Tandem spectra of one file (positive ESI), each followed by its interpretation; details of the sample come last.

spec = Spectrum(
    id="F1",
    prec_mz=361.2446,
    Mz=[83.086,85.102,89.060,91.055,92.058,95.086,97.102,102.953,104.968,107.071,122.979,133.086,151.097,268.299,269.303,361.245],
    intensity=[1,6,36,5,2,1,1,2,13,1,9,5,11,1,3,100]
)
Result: Small ions: 133.086 C6H13O3+, 91.055 C7H7+, 89.060 C4H9O2+, 85.102 C6H13+. Often a marker: 133.086 (polyethylene glycol unit), 89.060 (polyethylene glycol unit); isomers are possible. Eluted at 11.6 min.

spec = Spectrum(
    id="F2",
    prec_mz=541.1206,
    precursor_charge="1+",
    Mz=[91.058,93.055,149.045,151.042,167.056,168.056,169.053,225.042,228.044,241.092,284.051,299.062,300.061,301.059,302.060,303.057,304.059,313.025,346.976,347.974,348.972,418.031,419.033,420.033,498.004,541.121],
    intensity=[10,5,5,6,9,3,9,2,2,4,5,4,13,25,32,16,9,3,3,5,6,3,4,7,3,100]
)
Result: Small ions: 149.045 C5H9O5+, 93.055 C3H9O3+. Eluted at 11.9 min.

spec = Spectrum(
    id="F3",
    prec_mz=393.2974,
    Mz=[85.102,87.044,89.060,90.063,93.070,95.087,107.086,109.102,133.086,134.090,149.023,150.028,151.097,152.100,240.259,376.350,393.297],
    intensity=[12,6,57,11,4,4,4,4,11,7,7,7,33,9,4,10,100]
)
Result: Peaks explained: 151.097 C6H15O4+, 87.044 C4H7O2+, 85.102 C6H13+. Ion formula probably C22H42NaO4+. Eluted at 11.9 min.

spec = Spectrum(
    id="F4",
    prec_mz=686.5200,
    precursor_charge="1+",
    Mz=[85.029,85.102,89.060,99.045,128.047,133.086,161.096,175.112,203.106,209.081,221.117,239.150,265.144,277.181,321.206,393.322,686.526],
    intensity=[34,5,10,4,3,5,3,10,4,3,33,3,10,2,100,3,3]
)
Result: Small ions: 89.060 C4H9O2+, 85.029 C4H5O2+. Eluted at 11.8 min.

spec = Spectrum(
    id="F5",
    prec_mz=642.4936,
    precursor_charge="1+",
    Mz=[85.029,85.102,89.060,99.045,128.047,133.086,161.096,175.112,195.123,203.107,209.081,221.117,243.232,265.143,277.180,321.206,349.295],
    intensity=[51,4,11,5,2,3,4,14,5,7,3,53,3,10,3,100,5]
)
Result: Main product ions: 265.143 C15H21O4+, 221.117 C13H17O3+, 175.112 C12H15O+, 85.029 C4H5O2+. Ion C36H68NO8+, likely [M+NH4]+ of C36H64O8; structure open. Eluted at 11.8 min.

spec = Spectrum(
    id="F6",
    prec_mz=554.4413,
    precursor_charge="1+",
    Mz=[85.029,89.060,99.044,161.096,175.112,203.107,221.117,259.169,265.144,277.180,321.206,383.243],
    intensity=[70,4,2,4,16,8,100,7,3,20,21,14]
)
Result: Peaks explained: 277.180 C17H25O3+, 221.117 C13H17O3+, 85.029 C4H5O2+. Ion C32H60NO6+, likely [M+NH4]+ of C32H56O6; structure open. Eluted at 11.9 min.

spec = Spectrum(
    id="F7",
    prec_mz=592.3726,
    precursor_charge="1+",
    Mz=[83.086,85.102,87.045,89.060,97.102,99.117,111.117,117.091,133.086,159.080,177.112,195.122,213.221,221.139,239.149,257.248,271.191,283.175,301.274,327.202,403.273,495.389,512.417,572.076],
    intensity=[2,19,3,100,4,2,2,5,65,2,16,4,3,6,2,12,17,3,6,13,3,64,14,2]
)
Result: Precursor loses SO3 to 512.417. Fragment formulas: 271.191 C15H27O4+, 133.086 C6H13O3+, 89.060 C4H9O2+, 85.102 C6H13+. [M+NH4]+ of C26H54O11S; a weak lead is CCCCCCCCCCCCOCCOCCOCCOCCOCCOCCOCCOS(=O)(=O)O or something close to it. Eluted at 11.5 min.
Chance of each structure for C26H54O11S [M+NH4]+: CCCCCCCCCCCCOCCOCCOCCOCCOCCOCCOCCOS(=O)(=O)O: 0.57 | not listed: 0.43

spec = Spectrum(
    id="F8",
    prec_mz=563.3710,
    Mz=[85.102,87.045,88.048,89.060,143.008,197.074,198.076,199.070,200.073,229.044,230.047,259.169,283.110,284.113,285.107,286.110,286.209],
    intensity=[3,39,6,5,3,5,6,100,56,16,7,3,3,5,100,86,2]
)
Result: Ion formula probably C34H52NaO5+. This ion alone may not settle the call. Some main peaks are unassigned, so the spectrum may be mixed. Eluted at 11.8 min.

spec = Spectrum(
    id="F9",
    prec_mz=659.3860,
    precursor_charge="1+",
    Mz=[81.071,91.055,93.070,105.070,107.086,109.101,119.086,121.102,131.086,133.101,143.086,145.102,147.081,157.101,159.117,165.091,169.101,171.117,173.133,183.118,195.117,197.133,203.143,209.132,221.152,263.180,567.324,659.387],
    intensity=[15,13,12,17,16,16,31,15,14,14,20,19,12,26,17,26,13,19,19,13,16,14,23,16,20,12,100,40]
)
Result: Small ions: 173.133 C13H17+, 145.102 C11H13+, 143.086 C11H11+, 121.102 C9H13+, 119.086 C9H11+, 109.101 C8H13+, 107.086 C8H11+, 105.070 C8H9+. Eluted at 11.5 min.

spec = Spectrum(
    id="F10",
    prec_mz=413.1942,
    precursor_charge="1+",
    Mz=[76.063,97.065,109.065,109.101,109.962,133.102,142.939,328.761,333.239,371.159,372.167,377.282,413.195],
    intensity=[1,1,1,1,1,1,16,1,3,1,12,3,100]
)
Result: Precursor loses SO3 to 333.239. Small ions: 133.102 C10H13+, 109.065 C7H9O+, 97.065 C6H9O+. Eluted at 11.7 min.

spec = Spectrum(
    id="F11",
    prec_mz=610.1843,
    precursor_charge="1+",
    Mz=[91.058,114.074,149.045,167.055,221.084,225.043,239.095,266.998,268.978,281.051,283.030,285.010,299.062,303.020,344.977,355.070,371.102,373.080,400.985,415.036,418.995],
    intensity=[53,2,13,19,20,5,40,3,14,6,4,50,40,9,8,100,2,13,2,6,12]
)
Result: Reads as siloxane background ion. Eluted at 11.7 min.

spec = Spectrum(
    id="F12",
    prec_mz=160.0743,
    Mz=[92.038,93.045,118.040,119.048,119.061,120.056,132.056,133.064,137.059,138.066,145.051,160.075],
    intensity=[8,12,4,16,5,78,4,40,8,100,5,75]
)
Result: Precursor loses HCN to 133.064. Small ions: 120.056 C6H6N3+, 119.061 C7H7N2+, 93.045 C5H5N2+. Eluted at 11.6 min.

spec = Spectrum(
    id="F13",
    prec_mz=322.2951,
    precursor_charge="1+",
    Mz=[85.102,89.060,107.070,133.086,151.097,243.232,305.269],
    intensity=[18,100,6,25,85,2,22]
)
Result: Precursor loses NH3 to 305.269. Fragment formulas: 305.269 C17H37O4+, 151.097 C6H15O4+, 85.102 C6H13+. [M+NH4]+ of C17H36O4; a weak lead is 2-[2-(2-undecoxyethoxy)ethoxy]ethanol, CCCCCCCCCCCOCCOCCOCCO or something close to it. Eluted at 11.6 min.
Chance of each structure for C17H36O4 [M+NH4]+: 2-[2-(2-undecoxyethoxy)ethoxy]ethanol, CCCCCCCCCCCOCCOCCOCCO: 0.69 | 2-[2-[2-(9-methyldecoxy)ethoxy]ethoxy]ethanol, CC(C)CCCCCCCCOCCOCCOCCO: 0.07 | not listed: 0.24

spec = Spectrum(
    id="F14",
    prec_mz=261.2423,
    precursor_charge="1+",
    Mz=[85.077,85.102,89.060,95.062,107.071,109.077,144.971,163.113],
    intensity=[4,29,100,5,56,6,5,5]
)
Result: Assigned ions: 107.071 C4H11O3+, 85.102 C6H13+. [M+H]+ of C15H32O3; probably 2-(2-undecoxyethoxy)ethanol, CCCCCCCCCCCOCCOCCO or a near isomer. Likely class: Organooxygen compounds. Eluted at 11.6 min.
Chance of each structure for C15H32O3 [M+H]+: 2-(2-undecoxyethoxy)ethanol, CCCCCCCCCCCOCCOCCO: 0.71 | not listed: 0.29

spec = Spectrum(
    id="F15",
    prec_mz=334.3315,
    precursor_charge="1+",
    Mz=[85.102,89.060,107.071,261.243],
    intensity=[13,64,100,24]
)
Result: Peaks explained: 261.243 C15H33O3+, 107.071 C4H11O3+. [M+NH4]+ of C19H40O3; a weak lead is 2-(2-pentadecoxyethoxy)ethanol, CCCCCCCCCCCCCCCOCCOCCO or something close to it. Eluted at 11.6 min.
Chance of each structure for C19H40O3 [M+NH4]+: 2-(2-pentadecoxyethoxy)ethanol, CCCCCCCCCCCCCCCOCCOCCO: 0.30 | CC(C)CCCCCCCCCCCCOCCOCCO (in silico): 0.06 | 2-[2-(3,7,11-trimethyldodecoxy)ethoxy]ethanol, CC(C)CCCC(C)CCCC(C)CCOCCOCCO: 0.03 | not listed: 0.61

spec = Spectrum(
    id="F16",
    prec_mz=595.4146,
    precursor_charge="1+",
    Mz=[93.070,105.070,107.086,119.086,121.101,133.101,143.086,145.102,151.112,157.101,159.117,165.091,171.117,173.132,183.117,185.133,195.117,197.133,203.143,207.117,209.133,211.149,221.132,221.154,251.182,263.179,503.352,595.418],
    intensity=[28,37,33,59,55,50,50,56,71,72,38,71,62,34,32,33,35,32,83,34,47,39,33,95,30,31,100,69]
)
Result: Candidate ion formulas, none certain: C41H55O3+ (85% of fragment height). If right, neutral C41H54O3, [M+H]+. Under C41H55O3+: assigned ions: 503.352 C34H47O3+, 221.154 C14H21O2+, 203.143 C14H19O+, 157.101 C12H13+. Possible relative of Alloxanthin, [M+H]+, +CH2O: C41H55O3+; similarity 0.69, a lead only. Eluted at 11.8 min.

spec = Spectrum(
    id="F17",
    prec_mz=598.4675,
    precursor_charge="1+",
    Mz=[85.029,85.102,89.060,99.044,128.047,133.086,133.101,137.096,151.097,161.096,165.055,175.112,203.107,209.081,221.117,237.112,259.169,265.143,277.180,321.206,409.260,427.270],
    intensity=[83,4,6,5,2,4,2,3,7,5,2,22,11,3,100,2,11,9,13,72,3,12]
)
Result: Peaks explained: 427.270 C23H39O7+, 321.206 C19H29O4+, 221.117 C13H17O3+, 203.107 C13H15O2+, 175.112 C12H15O+, 85.029 C4H5O2+. Ion C34H64NO7+, likely [M+NH4]+ of C34H60O7; structure open. Eluted at 11.8 min.

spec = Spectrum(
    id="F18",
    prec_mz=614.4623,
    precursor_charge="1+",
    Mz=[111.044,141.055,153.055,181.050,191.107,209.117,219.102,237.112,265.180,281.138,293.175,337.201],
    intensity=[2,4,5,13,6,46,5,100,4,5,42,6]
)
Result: Peaks explained: 237.112 C13H17O4+, 209.117 C12H17O3+. Ion C34H64NO8+, likely [M+NH4]+ of C34H60O8; structure open. Eluted at 11.8 min.

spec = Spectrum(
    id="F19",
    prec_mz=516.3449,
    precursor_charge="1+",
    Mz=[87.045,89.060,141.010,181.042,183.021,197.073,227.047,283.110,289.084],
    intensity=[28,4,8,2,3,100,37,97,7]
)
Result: Main product ions: 283.110 C15H20ClO3+, 197.073 C11H14ClO+. Ion formula probably C28H51ClNO5+. Eluted at 11.8 min.
Chance of each structure for C28H47ClO5 [M+NH4]+: CCCCCCCCCCCOCCOCCOC(=O)CCc1cc(Cl)c(O)c(C(C)(C)C)c1 (in silico): 0.12 | not listed: 0.88

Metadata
Source given for the study: environmental samples
Mass spectrometer: Q Exactive
Preparation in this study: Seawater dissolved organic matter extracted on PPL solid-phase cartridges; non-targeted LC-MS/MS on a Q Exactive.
Extract: PPL solid-phase extraction
Setting: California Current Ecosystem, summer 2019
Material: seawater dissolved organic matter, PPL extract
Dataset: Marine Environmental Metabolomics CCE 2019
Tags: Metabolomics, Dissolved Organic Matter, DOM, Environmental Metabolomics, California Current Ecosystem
